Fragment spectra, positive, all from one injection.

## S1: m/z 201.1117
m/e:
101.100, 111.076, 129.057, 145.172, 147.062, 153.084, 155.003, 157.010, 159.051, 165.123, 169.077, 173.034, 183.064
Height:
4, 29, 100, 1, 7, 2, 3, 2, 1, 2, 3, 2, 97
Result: Ion formula probably C10H17O4+. This scan alone may not settle the call. Some main peaks are unassigned, so the spectrum may be mixed. tR 303 s.

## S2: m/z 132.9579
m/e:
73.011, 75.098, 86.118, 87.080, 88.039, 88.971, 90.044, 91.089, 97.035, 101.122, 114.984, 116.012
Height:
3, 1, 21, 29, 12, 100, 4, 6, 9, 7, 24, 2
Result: Reads as inorganic or metal-containing ion. This scan alone may not settle the call. tR 352 s.

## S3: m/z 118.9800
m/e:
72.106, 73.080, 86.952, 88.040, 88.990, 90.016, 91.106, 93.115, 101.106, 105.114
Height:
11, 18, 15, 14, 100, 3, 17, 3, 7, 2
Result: Reads as inorganic or metal-containing ion. This scan alone may not settle the call. tR 506 s.

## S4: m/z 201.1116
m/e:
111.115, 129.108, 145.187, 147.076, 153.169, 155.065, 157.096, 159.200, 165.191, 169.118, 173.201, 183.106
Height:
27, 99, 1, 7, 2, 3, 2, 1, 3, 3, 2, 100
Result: Ion formula probably C10H17O4+. This scan alone may not settle the call. Some main peaks are unassigned, so the spectrum may be mixed. tR 366 s.

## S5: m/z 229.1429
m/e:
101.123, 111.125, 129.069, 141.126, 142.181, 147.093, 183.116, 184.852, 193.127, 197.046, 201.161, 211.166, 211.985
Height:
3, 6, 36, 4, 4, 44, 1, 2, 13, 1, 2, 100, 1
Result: Ion formula probably C12H21O4+. This scan alone may not settle the call. Some main peaks are unassigned, so the spectrum may be mixed. tR 361 s.

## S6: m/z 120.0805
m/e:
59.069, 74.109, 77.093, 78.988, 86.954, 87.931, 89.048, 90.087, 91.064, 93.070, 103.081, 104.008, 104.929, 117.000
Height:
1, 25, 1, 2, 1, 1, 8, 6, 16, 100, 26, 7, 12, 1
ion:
-, -, -, -, -, -, -, -, -, C7H9+ (HCN lost), -, -, -, -
Result: Ion formula probably C8H10N+. This scan alone may not settle the call. tR 498 s.

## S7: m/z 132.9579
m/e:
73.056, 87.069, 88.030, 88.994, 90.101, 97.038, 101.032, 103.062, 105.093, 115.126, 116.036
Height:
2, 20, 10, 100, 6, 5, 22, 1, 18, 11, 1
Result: Reads as inorganic or metal-containing ion. This scan alone may not settle the call. tR 457 s.

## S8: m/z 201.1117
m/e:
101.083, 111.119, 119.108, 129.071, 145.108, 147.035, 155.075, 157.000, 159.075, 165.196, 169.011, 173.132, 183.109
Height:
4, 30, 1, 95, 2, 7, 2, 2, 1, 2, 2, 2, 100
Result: Ion formula probably C10H17O4+. This scan alone may not settle the call. Some main peaks are unassigned, so the spectrum may be mixed. tR 430 s.

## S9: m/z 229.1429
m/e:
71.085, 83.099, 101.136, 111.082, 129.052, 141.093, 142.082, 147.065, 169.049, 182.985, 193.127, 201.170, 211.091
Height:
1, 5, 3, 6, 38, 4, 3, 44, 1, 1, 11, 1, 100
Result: The ion is C12H21O4+. This scan alone may not settle the call. Some main peaks are unassigned, so the spectrum may be mixed. tR 404 s.

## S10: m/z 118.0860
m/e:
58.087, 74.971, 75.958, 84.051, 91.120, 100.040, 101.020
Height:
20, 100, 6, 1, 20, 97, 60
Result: Ion formula probably C5H12NO2+. Some main peaks are unassigned, so the spectrum may be mixed. tR 422 s.

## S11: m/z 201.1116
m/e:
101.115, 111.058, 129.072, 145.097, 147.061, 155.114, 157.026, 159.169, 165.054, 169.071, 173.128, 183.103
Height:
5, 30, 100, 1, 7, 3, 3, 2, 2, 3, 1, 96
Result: Ion formula probably C10H17O4+. This scan alone may not settle the call. Some main peaks are unassigned, so the spectrum may be mixed. tR 403 s.

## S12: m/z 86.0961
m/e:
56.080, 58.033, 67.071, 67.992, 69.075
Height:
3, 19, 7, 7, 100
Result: The ion is C5H12N+. This scan alone may not settle the call. Some main peaks are unassigned, so the spectrum may be mixed. tR 301 s.

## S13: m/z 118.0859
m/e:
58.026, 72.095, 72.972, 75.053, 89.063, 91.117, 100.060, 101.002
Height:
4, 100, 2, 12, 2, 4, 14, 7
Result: Ion formula probably C5H12NO2+. tR 366 s.

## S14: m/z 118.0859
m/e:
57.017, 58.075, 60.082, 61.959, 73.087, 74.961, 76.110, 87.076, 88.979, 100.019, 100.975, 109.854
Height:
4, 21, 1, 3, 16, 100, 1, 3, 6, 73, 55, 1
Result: Ion formula probably C5H12NO2+. This scan alone may not settle the call. Some main peaks are unassigned, so the spectrum may be mixed. tR 387 s.

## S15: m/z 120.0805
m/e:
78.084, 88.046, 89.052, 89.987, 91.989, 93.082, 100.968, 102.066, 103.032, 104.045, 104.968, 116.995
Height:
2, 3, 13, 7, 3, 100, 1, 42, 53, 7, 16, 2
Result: Ion formula probably C8H10N+. This scan alone may not settle the call. Some main peaks are unassigned, so the spectrum may be mixed. tR 472 s.

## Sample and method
Instrument: LTQ Orbitrap Velos (Thermo Scientific)
Study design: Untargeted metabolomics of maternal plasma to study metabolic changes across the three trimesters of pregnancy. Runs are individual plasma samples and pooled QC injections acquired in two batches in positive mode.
Run type: pooled QC
Project: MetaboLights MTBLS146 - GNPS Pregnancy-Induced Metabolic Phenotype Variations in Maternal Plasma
